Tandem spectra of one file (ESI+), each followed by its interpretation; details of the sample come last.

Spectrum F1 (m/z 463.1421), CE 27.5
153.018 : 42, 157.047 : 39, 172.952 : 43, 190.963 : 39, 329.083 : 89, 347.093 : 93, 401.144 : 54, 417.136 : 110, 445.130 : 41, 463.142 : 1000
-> Tentative composition C17H28NaO13+.

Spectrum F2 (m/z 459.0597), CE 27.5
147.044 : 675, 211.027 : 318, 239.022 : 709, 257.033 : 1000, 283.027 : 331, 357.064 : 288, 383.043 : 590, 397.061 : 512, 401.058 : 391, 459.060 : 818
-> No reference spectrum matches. No confident formula.

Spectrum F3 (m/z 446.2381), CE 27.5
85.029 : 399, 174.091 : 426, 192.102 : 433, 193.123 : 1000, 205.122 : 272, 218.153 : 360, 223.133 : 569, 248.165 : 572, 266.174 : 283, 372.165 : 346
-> Tentative composition C21H36NO9+.
Fragment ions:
  85.029 = C4H5O2+
  174.091 = C11H12NO+
  192.102 = C11H14NO2+
  193.123 = C12H17O2+
  205.122 = C13H17O2+
  218.153 = C14H20NO+
  223.133 = C13H19O3+
  248.165 = C15H22NO2+
  266.174 = C15H24NO3+
  372.165 = C17H26NO8+ loss of C4H10O

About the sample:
Study organism: Cheniella glauca
Acquired on: Q Exactive
Study: Reference metabolome of Cheniella glauca, several tissues, redundant spectra removed
